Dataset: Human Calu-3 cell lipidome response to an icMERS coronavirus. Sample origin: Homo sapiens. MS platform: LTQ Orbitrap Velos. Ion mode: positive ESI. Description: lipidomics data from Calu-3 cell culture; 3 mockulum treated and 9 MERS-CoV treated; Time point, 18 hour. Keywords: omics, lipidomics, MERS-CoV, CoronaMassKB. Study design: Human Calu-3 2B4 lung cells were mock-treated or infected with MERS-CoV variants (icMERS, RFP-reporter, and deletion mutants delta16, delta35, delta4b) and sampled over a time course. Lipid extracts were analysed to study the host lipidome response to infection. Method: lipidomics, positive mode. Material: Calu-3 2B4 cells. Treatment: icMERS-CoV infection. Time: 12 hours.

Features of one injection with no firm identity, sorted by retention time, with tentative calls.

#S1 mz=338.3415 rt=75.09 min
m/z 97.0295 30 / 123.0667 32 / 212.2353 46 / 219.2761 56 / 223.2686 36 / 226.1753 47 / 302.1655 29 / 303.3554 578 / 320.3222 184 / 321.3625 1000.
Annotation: Ion formula C22H44NO+; adduct and structure open. A better scan would help confirm this. Much of the strong signal is not assigned to this ion.

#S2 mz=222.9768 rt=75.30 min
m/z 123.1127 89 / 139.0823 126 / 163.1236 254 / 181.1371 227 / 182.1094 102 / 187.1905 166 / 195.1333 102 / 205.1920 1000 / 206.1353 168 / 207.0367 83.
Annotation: Likely inorganic or metal-containing ion. A better scan would help confirm this.

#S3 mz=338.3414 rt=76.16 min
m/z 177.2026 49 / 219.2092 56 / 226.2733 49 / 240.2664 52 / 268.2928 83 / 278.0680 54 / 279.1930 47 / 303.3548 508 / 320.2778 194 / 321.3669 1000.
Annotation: Ion formula C22H44NO+; adduct and structure open. A better scan would help confirm this. Much of the strong signal is not assigned to this ion.

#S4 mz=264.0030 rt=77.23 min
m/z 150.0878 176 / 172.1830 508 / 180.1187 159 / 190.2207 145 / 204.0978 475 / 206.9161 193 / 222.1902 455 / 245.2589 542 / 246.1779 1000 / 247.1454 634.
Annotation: Ion formula probably C4H12NO8P2+.

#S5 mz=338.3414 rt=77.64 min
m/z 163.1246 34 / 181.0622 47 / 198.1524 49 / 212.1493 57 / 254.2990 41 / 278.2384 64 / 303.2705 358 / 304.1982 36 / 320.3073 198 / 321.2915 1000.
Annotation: Ion formula C22H44NO+; adduct and structure open. A better scan would help confirm this. Much of the strong signal is not assigned to this ion.

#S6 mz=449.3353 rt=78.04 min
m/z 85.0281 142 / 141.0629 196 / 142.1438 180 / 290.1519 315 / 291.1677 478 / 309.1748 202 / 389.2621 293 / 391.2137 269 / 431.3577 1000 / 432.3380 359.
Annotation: Low-mass fragments fit 85.0281 C4H5O2+.

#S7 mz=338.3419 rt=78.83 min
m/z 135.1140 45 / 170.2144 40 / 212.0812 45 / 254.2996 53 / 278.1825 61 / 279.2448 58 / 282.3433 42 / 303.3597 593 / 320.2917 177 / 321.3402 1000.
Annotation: Likely formula C22H43NO ([M+H]+, ion C22H44NO+). A better scan would help confirm this.

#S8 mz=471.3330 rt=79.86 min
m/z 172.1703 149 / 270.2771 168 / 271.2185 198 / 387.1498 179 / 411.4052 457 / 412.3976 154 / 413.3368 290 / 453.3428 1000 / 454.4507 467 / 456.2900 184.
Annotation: Low-mass fragments fit 172.1703 C10H22NO+.

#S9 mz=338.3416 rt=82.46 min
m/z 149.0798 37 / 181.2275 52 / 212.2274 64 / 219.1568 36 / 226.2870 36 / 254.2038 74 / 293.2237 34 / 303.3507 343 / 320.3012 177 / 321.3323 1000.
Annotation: Ion formula C22H44NO+; adduct and structure open. A better scan would help confirm this. Much of the strong signal is not assigned to this ion.

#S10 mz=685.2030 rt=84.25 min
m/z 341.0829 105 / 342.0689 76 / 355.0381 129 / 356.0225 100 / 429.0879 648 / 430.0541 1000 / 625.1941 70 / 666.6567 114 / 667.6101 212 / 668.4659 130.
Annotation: Ranked ion formulas (unconfirmed): C36H33N2O12+, score 0.19.

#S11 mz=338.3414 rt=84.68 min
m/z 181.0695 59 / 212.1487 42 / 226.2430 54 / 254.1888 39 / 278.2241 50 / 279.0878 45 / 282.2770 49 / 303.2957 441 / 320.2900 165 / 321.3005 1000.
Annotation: Ion formula C22H44NO+; adduct and structure open. A better scan would help confirm this.

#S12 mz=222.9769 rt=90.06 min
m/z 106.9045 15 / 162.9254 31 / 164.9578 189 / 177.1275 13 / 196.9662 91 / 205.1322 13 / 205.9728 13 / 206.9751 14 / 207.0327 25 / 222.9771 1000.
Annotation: Likely inorganic or metal-containing ion.
